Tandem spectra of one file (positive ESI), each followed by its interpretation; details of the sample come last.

dict(spectrumId="S1", precMz=566.3443, precursorCharge="1+", mz=[67.0546,81.0699,83.0856,91.0539,93.0701,95.0857,99.0800,107.0859,109.1015,119.0854,121.1010,133.1014,135.1169,145.0861,146.0601,147.0636,147.1165,161.1327,162.0229,174.0551,175.0583,175.1485,189.1643,192.0655,193.0690,255.0655,355.2629,356.2672,357.2782,389.2235], intensity=[2,8,3,2,3,11,2,2,5,2,4,6,6,8,100,13,6,3,2,50,10,3,3,78,11,6,7,7,7,6], ion=["","C6H9+","","","","C7H11+","","","C8H13+","","","C10H13+","C10H15+","C7H13O3+","C9H8NO+","","C11H15+","","","C10H8NO2+","","","","C10H10NO3+","","C15H11O4+","C24H35O2+","","C24H37O2+",""])
ID: Ion C34H48NO6+, likely [M+H]+ of C34H47NO6; structure open. RT 5.0 min.
Chance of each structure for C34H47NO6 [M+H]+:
- 17% CC(CCC(=O)O)C1CCC2C3C(O)CC4CC(OC(=O)CC5C(=O)Nc6ccccc65)CCC4(C)C3CCC12C (in silico)
- 5% CC(CCC(=O)O)C1CCC2C3CC(O)C4CC(OC(=O)CC5C(=O)Nc6ccccc65)CCC4(C)C3CCC12C (in silico)
- 78% something else

dict(spectrumId="S2", precMz=489.3613, precursorCharge="1+", mz=[81.0701,93.0702,95.0856,97.0649,105.0700,107.0856,109.1013,119.0856,121.1012,123.1171,133.1015,135.1169,145.1012,147.1168,149.1329,159.1169,161.1326,163.1482,165.0912,171.1174,173.1329,175.1481,185.1325,187.1485,189.1640,199.1473,200.1523,201.1644,205.1582,213.1640,219.1745,221.1529,357.2796,435.3282,452.3234,453.3377], intensity=[46,35,100,26,29,70,73,63,78,31,53,47,43,61,30,68,90,27,28,24,63,49,30,45,36,35,26,44,25,32,25,26,29,33,24,56], ion=["C6H9+","C7H9+","C7H11+","C6H9O+","C8H9+","C8H11+","C8H13+","C9H11+","C9H13+","C9H15+","C10H13+","C10H15+","C11H13+","C11H15+","C11H17+","C12H15+","C12H17+","C12H19+","C10H13O2+","C13H15+","C13H17+","C13H19+","C14H17+","C14H19+","C14H21+","C15H19+","","C15H21+","C14H21O+","C16H21+","C15H23O+","C14H21O2+","C24H37O2+ loss of C6H12O3","C30H43O2+ loss of 3 H2O","","C30H45O3+ loss of 2 H2O"])
ID: Ion C30H49O5+, likely [M+H]+ of C30H48O5; structure open. RT 4.5 min.

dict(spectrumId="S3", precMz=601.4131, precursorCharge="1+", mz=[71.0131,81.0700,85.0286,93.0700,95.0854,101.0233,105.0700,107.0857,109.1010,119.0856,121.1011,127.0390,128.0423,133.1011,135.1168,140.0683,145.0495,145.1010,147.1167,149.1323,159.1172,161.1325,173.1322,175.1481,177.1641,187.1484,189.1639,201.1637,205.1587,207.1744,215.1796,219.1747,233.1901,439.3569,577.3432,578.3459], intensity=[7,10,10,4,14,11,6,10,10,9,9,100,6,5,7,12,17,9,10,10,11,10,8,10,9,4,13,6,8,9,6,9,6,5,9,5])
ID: Small ions: 173.1322 C13H17+, 161.1325 C12H17+, 159.1172 C12H15+, 149.1323 C11H17+, 147.1167 C11H15+, 145.1010 C11H13+, 135.1168 C10H15+, 121.1011 C9H13+, 119.0856 C9H11+, 109.1010 C8H13+, 107.0857 C8H11+, 105.0700 C8H9+, 101.0233 C4H5O3+, 95.0854 C7H11+, 85.0286 C4H5O2+, 81.0700 C6H9+, 71.0131 C3H3O2+. Ranked ion formulas (unconfirmed): C36H57O7+ (91% of fragment height). RT 5.1 min.

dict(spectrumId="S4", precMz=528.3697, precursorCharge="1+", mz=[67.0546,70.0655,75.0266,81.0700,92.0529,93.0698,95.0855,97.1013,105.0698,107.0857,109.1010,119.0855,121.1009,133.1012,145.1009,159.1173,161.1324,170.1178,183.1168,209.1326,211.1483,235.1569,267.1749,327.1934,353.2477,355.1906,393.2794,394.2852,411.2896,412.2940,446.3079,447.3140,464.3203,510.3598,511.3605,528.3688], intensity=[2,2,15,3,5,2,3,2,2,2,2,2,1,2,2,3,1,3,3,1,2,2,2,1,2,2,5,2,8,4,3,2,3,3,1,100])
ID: Mass differences fit H2O to 510.3598. Small ions: 161.1324 C12H17+, 159.1173 C12H15+, 145.1009 C11H13+, 133.1012 C10H13+, 121.1009 C9H13+, 119.0855 C9H11+, 109.1010 C8H13+, 107.0857 C8H11+, 105.0698 C8H9+, 97.1013 C7H13+, 95.0855 C7H11+, 93.0698 C7H9+, 81.0700 C6H9+, 70.0655 C4H8N+, 67.0546 C5H7+. RT 4.2 min.

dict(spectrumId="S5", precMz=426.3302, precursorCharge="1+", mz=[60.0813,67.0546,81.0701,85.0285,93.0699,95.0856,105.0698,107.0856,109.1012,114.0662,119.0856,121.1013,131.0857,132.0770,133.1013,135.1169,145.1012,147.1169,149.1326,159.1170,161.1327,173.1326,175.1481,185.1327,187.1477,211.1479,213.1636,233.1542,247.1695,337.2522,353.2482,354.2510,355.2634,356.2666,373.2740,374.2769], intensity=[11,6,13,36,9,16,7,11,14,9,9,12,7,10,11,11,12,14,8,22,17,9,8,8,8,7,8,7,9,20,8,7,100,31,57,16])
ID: Small ions: 173.1326 C13H17+, 161.1327 C12H17+, 159.1170 C12H15+, 149.1326 C11H17+, 147.1169 C11H15+, 145.1012 C11H13+, 135.1169 C10H15+, 133.1013 C10H13+, 131.0857 C10H11+, 121.1013 C9H13+, 119.0856 C9H11+, 109.1012 C8H13+, 107.0856 C8H11+, 105.0698 C8H9+, 95.0856 C7H11+, 93.0699 C7H9+, 85.0285 C4H5O2+, 81.0701 C6H9+, 67.0546 C5H7+, 60.0813 C3H10N+. Often a marker: 85.0285 (the acylcarnitine marker); isomers are possible. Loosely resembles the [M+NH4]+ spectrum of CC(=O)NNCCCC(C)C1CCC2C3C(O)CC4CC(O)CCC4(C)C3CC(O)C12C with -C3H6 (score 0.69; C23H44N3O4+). RT 3.9 min.

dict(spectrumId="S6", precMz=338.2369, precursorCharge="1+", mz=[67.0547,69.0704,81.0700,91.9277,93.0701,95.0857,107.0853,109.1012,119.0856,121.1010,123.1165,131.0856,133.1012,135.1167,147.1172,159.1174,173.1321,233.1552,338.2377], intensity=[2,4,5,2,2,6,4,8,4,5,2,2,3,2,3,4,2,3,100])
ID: Small ions: 173.1321 C13H17+, 159.1174 C12H15+, 147.1172 C11H15+, 135.1167 C10H15+, 133.1012 C10H13+, 131.0856 C10H11+, 123.1165 C9H15+, 121.1010 C9H13+, 119.0856 C9H11+, 109.1012 C8H13+, 107.0853 C8H11+, 95.0857 C7H11+, 93.0701 C7H9+, 81.0700 C6H9+, 69.0704 C5H9+, 67.0547 C5H7+. RT 4.7 min.

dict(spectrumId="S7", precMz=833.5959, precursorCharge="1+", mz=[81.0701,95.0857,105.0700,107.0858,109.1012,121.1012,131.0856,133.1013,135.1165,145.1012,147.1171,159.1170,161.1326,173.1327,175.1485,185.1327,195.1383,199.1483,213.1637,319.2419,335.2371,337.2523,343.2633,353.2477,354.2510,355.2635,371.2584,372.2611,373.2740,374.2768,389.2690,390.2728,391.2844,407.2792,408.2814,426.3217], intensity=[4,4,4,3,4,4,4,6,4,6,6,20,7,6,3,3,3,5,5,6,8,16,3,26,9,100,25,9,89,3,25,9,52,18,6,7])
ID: Small ions: 173.1327 C13H17+, 161.1326 C12H17+, 159.1170 C12H15+, 147.1171 C11H15+, 145.1012 C11H13+, 133.1013 C10H13+. RT 4.1 min.

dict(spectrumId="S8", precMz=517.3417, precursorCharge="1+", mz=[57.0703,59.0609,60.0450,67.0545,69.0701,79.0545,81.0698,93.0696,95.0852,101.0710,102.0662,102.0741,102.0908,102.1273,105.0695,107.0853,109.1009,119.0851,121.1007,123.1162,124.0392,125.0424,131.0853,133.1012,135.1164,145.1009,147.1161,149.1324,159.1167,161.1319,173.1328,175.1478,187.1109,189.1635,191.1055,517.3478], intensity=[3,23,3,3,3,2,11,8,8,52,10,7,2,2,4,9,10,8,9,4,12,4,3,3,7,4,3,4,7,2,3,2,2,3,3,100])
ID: Small ions: 173.1328 C13H17+, 159.1167 C12H15+, 149.1324 C11H17+, 147.1161 C11H15+, 145.1009 C11H13+, 135.1164 C10H15+, 133.1012 C10H13+, 131.0853 C10H11+, 123.1162 C9H15+, 121.1007 C9H13+, 119.0851 C9H11+, 109.1009 C8H13+, 107.0853 C8H11+, 105.0695 C8H9+, 101.0710 C4H9N2O+, 95.0852 C7H11+, 93.0696 C7H9+, 81.0698 C6H9+, 69.0701 C5H9+, 67.0545 C5H7+, 60.0450 C2H6NO+, 59.0609 C2H7N2+. Ranked ion formulas (unconfirmed): C33H45N2O3+ (87% of fragment height). RT 4.8 min.

dict(spectrumId="S9", precMz=683.2371, precursorCharge="1+", mz=[84.0809,86.0965,112.0758,132.1018,186.1489,196.1334,214.1437,240.1237,258.1329,284.1146,299.1382,300.1417,313.1795,397.1065,398.1079], intensity=[2,21,3,4,8,16,17,4,4,3,100,19,3,36,6], ion=["","C5H12N+","","","C10H20NO2+","C11H18NO2+","C11H20NO3+","","","","","","","",""])
ID: Ion formula probably C33H39N4O10S+. RT 5.1 min.
Chance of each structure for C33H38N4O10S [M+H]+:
- 7% C=CC1=C(C)C(=Cc2[nH]c(Cc3[nH]c(C=C4NC(=O)C(C)=C4CCOS(=O)(=O)O)c(C)c3CCC(=O)O)c(CCC(=O)O)c2C)NC1=O (in silico)
- 4% C=CC1=C(C)C(=O)NC1=Cc1[nH]c(Cc2[nH]c(C=C3NC(=O)C(CCOS(=O)(=O)O)=C3C)c(C)c2CCC(=O)O)c(CCC(=O)O)c1C (in silico)
- 89% something else

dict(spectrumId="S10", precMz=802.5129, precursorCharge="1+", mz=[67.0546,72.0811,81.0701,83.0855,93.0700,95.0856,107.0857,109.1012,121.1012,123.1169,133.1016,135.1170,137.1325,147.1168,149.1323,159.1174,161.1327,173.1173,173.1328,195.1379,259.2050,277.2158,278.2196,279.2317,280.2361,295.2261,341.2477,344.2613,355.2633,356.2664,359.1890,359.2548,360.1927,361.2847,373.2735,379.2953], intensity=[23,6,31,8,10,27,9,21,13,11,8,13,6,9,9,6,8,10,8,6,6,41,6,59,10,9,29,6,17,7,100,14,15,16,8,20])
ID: Small ions: 173.1328 C13H17+, 161.1327 C12H17+, 159.1174 C12H15+, 149.1323 C11H17+, 147.1168 C11H15+, 137.1325 C10H17+, 135.1170 C10H15+, 133.1016 C10H13+, 123.1169 C9H15+, 121.1012 C9H13+, 109.1012 C8H13+, 107.0857 C8H11+, 95.0856 C7H11+, 93.0700 C7H9+, 83.0855 C6H11+, 81.0701 C6H9+, 72.0811 C4H10N+, 67.0546 C5H7+. RT 3.9 min.

dict(spectrumId="S11", precMz=536.3953, precursorCharge="1+", mz=[67.0546,81.0700,93.0698,95.0858,104.1071,107.0856,109.1012,119.0855,121.1012,125.0963,127.1117,133.1014,135.1168,143.1068,145.1012,147.1171,159.1167,161.1328,165.0912,166.0945,173.1327,175.1481,184.0734,187.1484,199.1484,203.1063,205.1227,219.1748,243.1380,271.1688,353.2489,371.2588,384.3345,402.3451,437.3052,447.3472], intensity=[8,10,11,14,9,17,25,11,11,11,9,20,9,9,11,11,12,8,100,9,11,8,7,7,8,9,37,8,12,8,11,7,17,10,12,7], ion=["C5H7+","C6H9+","C7H9+","C7H11+","","C8H11+","C8H13+","C9H11+","C9H13+","C8H13O+","C8H15O+","C10H13+","C10H15+","C8H15O2+","C11H13+","C11H15+","C12H15+","C12H17+","C10H13O2+","","C13H17+","C13H19+","","C14H19+","C15H19+","C13H15O2+","C13H17O2+","C15H23O+","C16H19O2+","C18H23O2+","","","","","C29H41O3+ loss of C2H13NO3","C28H47O4+ loss of C3H7NO2"])
ID: Ion C31H54NO6+, likely [M+NH4]+ of C31H50O6; structure open. RT 4.6 min.

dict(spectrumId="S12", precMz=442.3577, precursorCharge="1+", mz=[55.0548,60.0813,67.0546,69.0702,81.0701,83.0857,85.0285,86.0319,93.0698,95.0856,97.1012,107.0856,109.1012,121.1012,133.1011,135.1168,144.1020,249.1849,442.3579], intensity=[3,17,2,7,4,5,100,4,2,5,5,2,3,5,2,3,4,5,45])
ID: Small ions: 85.0285 C4H5O2+, 83.0857 C6H11+, 69.0702 C5H9+, 60.0813 C3H10N+. Often a marker: 85.0285 (the acylcarnitine marker); isomers are possible. RT 4.6 min.

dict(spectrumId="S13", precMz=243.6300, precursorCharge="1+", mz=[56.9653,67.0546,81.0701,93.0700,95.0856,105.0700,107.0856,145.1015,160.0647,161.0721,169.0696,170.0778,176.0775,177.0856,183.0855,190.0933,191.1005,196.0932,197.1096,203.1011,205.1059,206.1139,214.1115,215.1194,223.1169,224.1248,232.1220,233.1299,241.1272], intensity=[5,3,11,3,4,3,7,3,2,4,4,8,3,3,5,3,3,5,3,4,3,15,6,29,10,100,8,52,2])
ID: No annotation. RT 4.3 min.

dict(spectrumId="S14", precMz=576.3013, precursorCharge="1+", mz=[60.0449,84.0446,86.0966,95.0857,96.0444,97.0285,98.0601,108.0444,109.0285,119.0857,121.1015,122.0711,124.0871,126.0550,127.0393,127.0585,133.1013,138.0550,139.0583,144.0656,145.0692,168.0658,186.0762,187.0797,204.0868,205.0902,447.3484], intensity=[27,17,2,2,13,9,13,6,3,2,3,2,3,94,8,2,3,87,7,82,6,24,100,7,90,9,2], ion=["C2H6NO+","C4H6NO+","","","C5H6NO+","C5H5O2+","C5H8NO+","C6H6NO+","","","","","","C6H8NO2+","C6H7O3+","","","C7H8NO2+","","C6H10NO3+","","C8H10NO3+","C8H12NO4+","","C8H14NO5+","",""])
ID: Ion formula probably C27H46NO12+. RT 4.1 min.

dict(spectrumId="S15", precMz=568.2572, precursorCharge="1+", mz=[81.0698,83.0859,91.0541,93.0701,95.0493,95.0855,105.0695,107.0858,109.1014,119.0857,125.0963,135.1164,140.0686,143.1067,145.1010,147.1172,149.0960,157.1002,159.1169,165.0909,171.1165,173.1327,175.1476,179.1076,199.1496,227.1188,283.0595,287.1378,345.2055,393.2775,411.2883,429.2255,430.2292,452.2808,488.2967,527.3405], intensity=[10,3,4,11,4,17,4,13,7,4,4,5,4,6,5,6,3,3,6,12,5,3,3,4,3,6,56,22,5,4,12,100,23,4,5,6], ion=["C6H9+","","","C7H9+","","C7H11+","C8H9+","C8H11+","C8H13+","C9H11+","C8H13O+","C10H15+","","C8H15O2+","C11H13+","C11H15+","","","C12H15+","C10H13O2+","C13H15+","","","","","","","C13H21NO6+•","","","C25H40NaO3+ loss of CH3NO6S","","","","C26H43NNaO6+ loss of SO3",""])
ID: Ion C26H43NNaO9S+, likely [M+Na]+ of C26H43NO9S; structure open. Another ion of the same compound would help confirm this. RT 4.1 min.

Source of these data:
Organism or sample type: Mus musculus
Instrument: Q Exactive
Study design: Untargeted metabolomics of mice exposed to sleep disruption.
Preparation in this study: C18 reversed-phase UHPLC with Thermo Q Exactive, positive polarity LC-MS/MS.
This injection: treatment: sleep disruption (group not specified); method: C18 reversed-phase UHPLC, positive mode, Q Exactive; strain: C57BL/6N
Dataset: ONR MouseStudy
Keywords: Sleep disruption
MassIVE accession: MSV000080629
